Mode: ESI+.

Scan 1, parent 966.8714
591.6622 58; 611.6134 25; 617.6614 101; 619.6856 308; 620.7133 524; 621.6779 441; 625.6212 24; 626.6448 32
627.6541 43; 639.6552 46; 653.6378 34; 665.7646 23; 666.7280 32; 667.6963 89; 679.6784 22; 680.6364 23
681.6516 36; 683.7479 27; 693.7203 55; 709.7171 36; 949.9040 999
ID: Ion formula probably C63H114NO5+. The selected precursor is its M+2 isotope peak. RT 72.8 min.

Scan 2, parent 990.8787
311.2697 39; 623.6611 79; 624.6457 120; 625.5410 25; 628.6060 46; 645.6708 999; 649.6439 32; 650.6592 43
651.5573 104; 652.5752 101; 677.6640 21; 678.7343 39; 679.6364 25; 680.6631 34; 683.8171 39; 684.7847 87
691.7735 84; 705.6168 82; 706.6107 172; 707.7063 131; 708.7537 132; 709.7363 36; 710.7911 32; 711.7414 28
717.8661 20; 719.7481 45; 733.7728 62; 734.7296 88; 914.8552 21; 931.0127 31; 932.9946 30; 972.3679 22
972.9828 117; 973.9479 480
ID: Ion formula probably C65H116NO5+. This scan alone may not settle the call. RT 72.8 min.

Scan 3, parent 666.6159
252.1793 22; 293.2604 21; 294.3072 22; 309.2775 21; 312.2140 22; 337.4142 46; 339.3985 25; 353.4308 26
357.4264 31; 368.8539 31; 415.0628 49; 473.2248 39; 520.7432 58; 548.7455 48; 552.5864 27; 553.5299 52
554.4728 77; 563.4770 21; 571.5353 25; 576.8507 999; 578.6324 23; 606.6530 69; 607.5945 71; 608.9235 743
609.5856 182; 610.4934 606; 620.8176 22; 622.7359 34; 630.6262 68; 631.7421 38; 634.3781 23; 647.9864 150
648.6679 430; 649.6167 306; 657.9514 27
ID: Reads as inorganic or metal-containing ion. (p = 0.65). RT 72.9 min.

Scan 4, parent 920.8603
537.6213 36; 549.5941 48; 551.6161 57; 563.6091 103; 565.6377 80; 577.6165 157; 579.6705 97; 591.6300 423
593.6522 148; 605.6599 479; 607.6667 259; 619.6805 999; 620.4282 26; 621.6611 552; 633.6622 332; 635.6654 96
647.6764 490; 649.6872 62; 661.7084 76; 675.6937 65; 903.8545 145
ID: Ion formula probably C58H114NO6+. RT 72.9 min.

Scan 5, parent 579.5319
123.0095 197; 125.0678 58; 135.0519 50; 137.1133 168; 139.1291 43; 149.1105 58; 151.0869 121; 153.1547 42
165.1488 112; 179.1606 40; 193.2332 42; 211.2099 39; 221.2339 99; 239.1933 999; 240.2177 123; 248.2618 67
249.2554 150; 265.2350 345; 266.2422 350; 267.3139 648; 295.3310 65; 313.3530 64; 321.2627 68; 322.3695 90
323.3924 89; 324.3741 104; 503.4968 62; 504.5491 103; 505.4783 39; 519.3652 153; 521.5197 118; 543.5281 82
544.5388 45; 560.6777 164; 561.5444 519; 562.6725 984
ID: The ion is C37H71O4+. This scan alone may not settle the call. RT 72.9 min.

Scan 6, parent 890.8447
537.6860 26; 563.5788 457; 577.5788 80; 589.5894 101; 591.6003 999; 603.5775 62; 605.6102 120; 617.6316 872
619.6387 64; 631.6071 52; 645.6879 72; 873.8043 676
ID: Ion formula probably C57H112NO5+. This scan alone may not settle the call. RT 73.0 min.

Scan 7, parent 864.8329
537.6493 88; 563.5749 175 <C38H75O2+>; 565.5908 412 <C38H77O2+>; 577.5703 100; 579.5843 53; 591.6075 999 <C40H79O2+>; 605.6416 36; 619.7166 35
846.0285 20; 847.7640 305
ID: Ion formula probably C55H110NO5+. (p = 0.74). RT 73.0 min.

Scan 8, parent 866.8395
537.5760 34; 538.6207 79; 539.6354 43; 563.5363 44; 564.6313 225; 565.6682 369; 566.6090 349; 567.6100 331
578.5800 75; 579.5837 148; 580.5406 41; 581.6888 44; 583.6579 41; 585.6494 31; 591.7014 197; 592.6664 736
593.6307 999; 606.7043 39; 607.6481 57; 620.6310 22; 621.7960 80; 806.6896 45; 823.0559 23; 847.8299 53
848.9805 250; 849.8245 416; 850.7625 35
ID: Ion formula probably C55H110NO5+. The selected precursor is its M+2 isotope peak. RT 73.0 min.

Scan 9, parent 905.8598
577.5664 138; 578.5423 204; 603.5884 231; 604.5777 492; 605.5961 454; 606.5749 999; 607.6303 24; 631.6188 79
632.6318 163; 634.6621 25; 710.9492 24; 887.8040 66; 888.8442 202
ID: Ion formula probably C57H113N2O5+. This scan alone may not settle the call. RT 73.0 min.

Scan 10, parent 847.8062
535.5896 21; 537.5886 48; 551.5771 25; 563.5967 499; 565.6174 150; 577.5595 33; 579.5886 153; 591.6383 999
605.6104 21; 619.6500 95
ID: Ion formula probably C55H107O5+. This scan alone may not settle the call. RT 73.1 min.

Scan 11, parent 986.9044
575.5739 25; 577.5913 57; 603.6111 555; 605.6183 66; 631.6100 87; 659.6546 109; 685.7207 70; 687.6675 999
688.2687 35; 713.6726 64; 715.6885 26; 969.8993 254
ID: Ion formula probably C63H120NO6+. This scan alone may not settle the call. RT 73.1 min.

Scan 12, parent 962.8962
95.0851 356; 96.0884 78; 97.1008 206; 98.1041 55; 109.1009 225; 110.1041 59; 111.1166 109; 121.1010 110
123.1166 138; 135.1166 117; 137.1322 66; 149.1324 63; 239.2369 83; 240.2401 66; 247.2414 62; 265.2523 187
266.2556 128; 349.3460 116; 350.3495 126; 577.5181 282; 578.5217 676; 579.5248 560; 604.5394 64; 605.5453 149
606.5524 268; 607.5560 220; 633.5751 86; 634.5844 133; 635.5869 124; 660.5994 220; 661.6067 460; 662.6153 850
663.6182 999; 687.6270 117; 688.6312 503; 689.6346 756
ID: Ion formula probably C61H118NO6+. The selected precursor is its M+2 isotope peak. RT 73.1 min.

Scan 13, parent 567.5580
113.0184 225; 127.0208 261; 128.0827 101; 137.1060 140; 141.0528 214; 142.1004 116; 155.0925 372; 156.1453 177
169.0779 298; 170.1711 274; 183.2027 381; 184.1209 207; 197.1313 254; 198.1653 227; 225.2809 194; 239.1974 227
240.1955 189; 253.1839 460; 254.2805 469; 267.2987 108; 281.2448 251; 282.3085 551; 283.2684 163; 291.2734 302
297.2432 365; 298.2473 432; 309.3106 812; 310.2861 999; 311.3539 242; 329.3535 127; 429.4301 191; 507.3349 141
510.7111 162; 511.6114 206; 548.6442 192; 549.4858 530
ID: Ion formula probably C39H71N2+. This scan alone may not settle the call. RT 73.2 min.

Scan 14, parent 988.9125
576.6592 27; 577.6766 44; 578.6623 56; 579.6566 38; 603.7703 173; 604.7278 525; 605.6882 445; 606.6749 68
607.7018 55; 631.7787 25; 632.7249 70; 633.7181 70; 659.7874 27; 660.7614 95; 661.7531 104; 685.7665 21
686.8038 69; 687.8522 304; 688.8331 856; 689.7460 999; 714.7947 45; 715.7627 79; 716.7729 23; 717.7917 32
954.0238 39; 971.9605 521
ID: Ion formula probably C63H120NO6+. The selected precursor is its M+2 isotope peak. RT 73.2 min.

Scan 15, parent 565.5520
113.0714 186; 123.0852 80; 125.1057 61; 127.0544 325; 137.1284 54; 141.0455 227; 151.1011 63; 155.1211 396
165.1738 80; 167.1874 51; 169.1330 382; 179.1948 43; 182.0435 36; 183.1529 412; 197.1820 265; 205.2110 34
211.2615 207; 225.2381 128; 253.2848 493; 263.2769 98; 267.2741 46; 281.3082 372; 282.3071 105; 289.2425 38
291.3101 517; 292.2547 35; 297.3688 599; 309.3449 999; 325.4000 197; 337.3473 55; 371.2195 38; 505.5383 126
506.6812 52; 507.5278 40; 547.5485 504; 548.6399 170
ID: By mass alone: 127.0544 C10H7+, 113.0714 C5H9N2O+. RT 73.2 min.

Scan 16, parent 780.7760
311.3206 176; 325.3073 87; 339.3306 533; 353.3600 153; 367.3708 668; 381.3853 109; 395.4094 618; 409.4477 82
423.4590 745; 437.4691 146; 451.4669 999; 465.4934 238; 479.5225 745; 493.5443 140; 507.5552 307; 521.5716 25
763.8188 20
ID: Ion formula probably C50H102NO4+. This scan alone may not settle the call. RT 73.2 min.

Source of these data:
Sample origin: Homo sapiens
Instrument: LTQ Orbitrap Velos
Sample: treatment: MERS-CoV expressing RFP infection; material: Calu-3 2B4 cells; method: lipidomics, positive mode; time: 7 hours
Study: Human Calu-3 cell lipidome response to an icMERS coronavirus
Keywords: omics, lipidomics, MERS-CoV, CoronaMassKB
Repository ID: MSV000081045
